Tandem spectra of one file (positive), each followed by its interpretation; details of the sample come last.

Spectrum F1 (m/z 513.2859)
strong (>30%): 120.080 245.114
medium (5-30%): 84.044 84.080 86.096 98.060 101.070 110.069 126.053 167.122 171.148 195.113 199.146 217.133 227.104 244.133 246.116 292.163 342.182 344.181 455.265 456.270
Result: Fragments with one fitting formula: 120.080 C8H10N+, 101.070 C4H9N2O+, 86.096 C5H12N+, 84.080 C5H10N+, 84.044 C4H6NO+. It comes off at 2.7 min.

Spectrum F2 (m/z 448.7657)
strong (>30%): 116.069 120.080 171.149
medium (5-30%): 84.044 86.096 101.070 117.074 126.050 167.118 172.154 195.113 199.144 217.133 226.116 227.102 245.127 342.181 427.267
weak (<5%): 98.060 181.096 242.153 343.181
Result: Fragments with one fitting formula: 167.118 C9H15N2O+, 120.080 C8H10N+, 116.069 C5H10NO2+, 101.070 C4H9N2O+, 86.096 C5H12N+, 84.044 C4H6NO+. It comes off at 2.7 min.

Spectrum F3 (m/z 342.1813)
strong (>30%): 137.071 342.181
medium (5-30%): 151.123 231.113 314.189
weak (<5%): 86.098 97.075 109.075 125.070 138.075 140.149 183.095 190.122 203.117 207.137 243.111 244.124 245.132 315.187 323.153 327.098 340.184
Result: Ion C19H24N3O3+, likely [M+H]+ of C19H23N3O3; structure open. It comes off at 2.7 min.
Peak assignments: 97.075: C5H9N2+; 109.075: C6H9N2+; 125.070: C6H9N2O+; 137.071: C7H9N2O+; 151.123: C9H15N2+; 190.122: C12H16NO+; 203.117: C12H15N2O+; 207.137: C13H19O2+; 231.113: C13H15N2O2+; 243.111: C14H15N2O2+; 342.181: C19H24N3O3+ (precursor)

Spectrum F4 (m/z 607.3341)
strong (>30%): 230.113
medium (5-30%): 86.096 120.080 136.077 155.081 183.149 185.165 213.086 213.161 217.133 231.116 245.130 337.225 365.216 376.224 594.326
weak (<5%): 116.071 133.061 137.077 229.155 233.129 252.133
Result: Fragments with one fitting formula: 120.080 C8H10N+, 86.096 C5H12N+. It comes off at 2.8 min.

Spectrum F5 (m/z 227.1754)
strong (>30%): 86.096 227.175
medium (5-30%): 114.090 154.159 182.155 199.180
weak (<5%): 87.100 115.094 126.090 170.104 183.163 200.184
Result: [M+H]+ of C12H22N2O2; a weak lead is Cyclo(L-leucyl-leucyl), CC(C)CC1NC(=O)C(CC(C)C)NC1=O or something close to it. Likely class: Carboxylic acids and derivatives. It comes off at 2.8 min.
Possible structures for C12H22N2O2 [M+H]+ (probability): Cyclo(L-leucyl-leucyl), CC(C)CC1NC(=O)C(CC(C)C)NC1=O 0.51; Cyclo-(Leu-Ile), CCC(C)C1N=C(O)C(CC(C)C)N=C1O 0.04; not listed 0.45
Peak assignments: 86.096: C5H12N+; 114.090: C6H12NO+; 154.159: C10H20N+; 182.155: C11H20NO+; 199.180: C11H23N2O+; 227.175: C12H23N2O2+ (precursor)

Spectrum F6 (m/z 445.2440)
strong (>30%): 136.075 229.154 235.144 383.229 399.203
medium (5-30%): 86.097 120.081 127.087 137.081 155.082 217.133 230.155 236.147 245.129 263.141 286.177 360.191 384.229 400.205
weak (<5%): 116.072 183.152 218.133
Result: Neutral losses: C2H6O to 399.203. Fragments with one fitting formula: 127.087 C6H11N2O+, 120.081 C8H10N+, 86.097 C5H12N+. Candidate ion formulas, none certain: C23H33N4O5+ (score 0.14, explains 91%). It comes off at 2.8 min.

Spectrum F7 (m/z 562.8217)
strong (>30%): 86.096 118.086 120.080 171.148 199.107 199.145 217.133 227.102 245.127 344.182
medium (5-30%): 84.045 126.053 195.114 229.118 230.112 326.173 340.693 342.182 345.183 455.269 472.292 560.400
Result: Fragments with one fitting formula: 120.080 C8H10N+, 118.086 C5H12NO2+, 86.096 C5H12N+, 84.045 C4H6NO+. It comes off at 2.8 min.

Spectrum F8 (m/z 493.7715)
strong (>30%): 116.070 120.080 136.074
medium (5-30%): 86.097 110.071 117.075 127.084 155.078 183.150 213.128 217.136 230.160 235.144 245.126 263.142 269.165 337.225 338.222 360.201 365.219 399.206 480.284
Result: Fragments with one fitting formula: 116.070 C5H10NO2+, 86.097 C5H12N+. It comes off at 2.8 min.

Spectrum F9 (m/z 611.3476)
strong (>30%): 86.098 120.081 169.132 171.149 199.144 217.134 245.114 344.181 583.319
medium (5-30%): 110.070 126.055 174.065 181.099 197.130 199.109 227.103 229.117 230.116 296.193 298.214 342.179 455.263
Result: Fragments with one fitting formula: 120.081 C8H10N+. It comes off at 2.8 min.

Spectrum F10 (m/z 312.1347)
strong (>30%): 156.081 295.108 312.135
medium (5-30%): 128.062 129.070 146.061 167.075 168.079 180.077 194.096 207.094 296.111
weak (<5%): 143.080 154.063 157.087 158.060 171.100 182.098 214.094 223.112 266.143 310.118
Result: Ion C17H18N3O3+, likely [M+H]+ of C17H17N3O3; structure open. It comes off at 2.9 min.
Peak assignments: 128.062: C10H8+•; 129.070: C10H9+; 143.080: C6H11N2O2+; 156.081: C11H10N+; 158.060: C10H8NO+; 168.079: C9H12O3+•; 180.077: C8H10N3O2+; 194.096: C14H12N+; 223.112: C16H15O+; 295.108: C17H15N2O3+; 312.135: C17H18N3O3+ (precursor)

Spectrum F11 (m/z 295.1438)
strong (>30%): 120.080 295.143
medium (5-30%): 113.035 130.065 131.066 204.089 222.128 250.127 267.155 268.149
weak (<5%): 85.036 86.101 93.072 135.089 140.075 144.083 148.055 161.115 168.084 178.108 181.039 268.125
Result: Ion C18H19N2O2+, likely [M+H]+ of C18H18N2O2; structure open. It comes off at 2.9 min.
Peak assignments: 113.035: C4H5N2O2+; 120.080: C8H10N+; 130.065: C9H8N+; 204.089: C11H12N2O2+•; 222.128: C16H16N+

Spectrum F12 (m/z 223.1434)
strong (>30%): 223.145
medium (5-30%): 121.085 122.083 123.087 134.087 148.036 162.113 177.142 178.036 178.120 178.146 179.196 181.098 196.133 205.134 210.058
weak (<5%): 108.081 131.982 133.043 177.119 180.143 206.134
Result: Ion formula probably C12H19N2O2+. It comes off at 3.0 min.

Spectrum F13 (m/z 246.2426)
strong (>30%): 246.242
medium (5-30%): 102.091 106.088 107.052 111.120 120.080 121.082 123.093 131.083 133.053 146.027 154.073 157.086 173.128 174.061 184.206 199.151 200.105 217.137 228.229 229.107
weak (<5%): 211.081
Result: Ion formula probably C14H32NO2+. It comes off at 3.0 min.

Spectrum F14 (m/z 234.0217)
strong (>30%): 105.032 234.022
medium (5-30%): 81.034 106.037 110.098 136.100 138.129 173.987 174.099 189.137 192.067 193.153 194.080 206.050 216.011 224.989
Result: The ion is C11H8NO3S+. A better scan would help confirm this. It comes off at 3.0 min.

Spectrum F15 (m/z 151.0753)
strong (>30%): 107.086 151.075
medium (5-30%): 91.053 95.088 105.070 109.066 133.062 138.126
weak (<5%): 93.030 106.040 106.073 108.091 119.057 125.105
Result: Ion C9H11O2+, likely [M+H]+ of C9H10O2; structure open. A better scan would help confirm this. It comes off at 3.1 min.
Possible structures for C9H10O2 [M+H]+ (probability): 3,4-Dimethylbenzoic acid, Cc1ccc(C(=O)O)cc1C 0.09; 3,5-dimethylbenzoic acid, Cc1cc(C)cc(C(=O)O)c1 0.05; not listed 0.86
Peak assignments: 91.053: C7H7+; 105.070: C8H9+; 107.086: C8H11+; 151.075: C9H11O2+ (precursor)

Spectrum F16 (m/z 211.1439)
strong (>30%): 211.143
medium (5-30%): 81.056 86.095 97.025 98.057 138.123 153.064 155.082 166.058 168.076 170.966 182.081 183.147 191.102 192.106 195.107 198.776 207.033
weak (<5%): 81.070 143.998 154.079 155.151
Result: Ion C11H19N2O2+, likely [M+H]+ of C11H18N2O2; structure open. It comes off at 3.1 min.

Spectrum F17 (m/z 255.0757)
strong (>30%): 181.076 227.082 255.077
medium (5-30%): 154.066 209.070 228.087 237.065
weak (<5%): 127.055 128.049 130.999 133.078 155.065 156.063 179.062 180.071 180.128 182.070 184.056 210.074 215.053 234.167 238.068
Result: Ion C14H11N2O3+, likely [M+H]+ of C14H10N2O3; structure open. A better scan would help confirm this. It comes off at 3.1 min.
Possible structures for C14H10N2O3 [M+H]+ (probability): O=C(O)c1cc2c([nH]c3ccccc32)c(C=CO)n1 (in silico) 0.06; 9H-Pyrido(3,4-b)indole-3-carboxylic acid, 1-acetyl-, CC(=O)c1nc(C(=O)O)cc2c1[nH]c1ccccc12 0.05; 5-methyl-4-oxo-1H-1,10-phenanthroline-2-carboxylic acid, Cc1cc2cccnc2c2[nH]c(C(=O)O)cc(=O)c12 0.03; not listed 0.86
Peak assignments: 181.076: C12H9N2+; 209.070: C13H9N2O+; 227.082: C13H11N2O2+; 237.065: C14H9N2O2+; 255.077: C14H11N2O3+ (precursor)

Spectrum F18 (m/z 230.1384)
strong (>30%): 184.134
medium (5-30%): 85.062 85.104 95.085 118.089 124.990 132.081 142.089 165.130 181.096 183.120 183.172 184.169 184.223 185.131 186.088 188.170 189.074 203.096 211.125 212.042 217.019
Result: The ion is C11H20NO4+. It comes off at 3.1 min.

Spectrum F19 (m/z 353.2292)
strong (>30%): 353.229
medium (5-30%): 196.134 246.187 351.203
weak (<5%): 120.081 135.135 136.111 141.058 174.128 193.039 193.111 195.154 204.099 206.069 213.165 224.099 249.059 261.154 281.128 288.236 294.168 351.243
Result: Fragments with one fitting formula: 174.128 C12H16N+, 136.111 C9H14N+, 120.081 C8H10N+. It comes off at 3.1 min.

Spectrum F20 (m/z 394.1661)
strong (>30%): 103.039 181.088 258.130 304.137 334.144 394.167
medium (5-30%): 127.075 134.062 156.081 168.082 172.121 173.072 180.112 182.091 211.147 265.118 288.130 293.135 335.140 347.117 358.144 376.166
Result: Ion formula probably C23H24NO5+. A better scan would help confirm this. It comes off at 3.2 min.

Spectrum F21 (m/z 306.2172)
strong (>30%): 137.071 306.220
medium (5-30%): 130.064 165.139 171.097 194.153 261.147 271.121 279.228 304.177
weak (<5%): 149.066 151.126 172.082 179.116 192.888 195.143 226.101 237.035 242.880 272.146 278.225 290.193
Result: Fragments with one fitting formula: 165.139 C10H17N2+. It comes off at 3.2 min.

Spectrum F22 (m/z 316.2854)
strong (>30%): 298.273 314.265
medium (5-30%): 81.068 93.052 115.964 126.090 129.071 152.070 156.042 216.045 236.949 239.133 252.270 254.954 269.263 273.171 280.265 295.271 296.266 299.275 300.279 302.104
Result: The ion is C18H38NO3+. A better scan would help confirm this. It comes off at 3.2 min.

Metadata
Study organism: Homo sapiens
Mass spectrometer: maXis
Preparation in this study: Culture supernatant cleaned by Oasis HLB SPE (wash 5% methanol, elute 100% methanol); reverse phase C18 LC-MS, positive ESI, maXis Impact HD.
Extract: SPE, 100% methanol elution
Medium: reinforced clostridial medium
Setting: anaerobic
Strain: Prevotella veroralis F0319
Method: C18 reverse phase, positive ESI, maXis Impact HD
Material: culture supernatant
Study: HMP cultures full set
Repository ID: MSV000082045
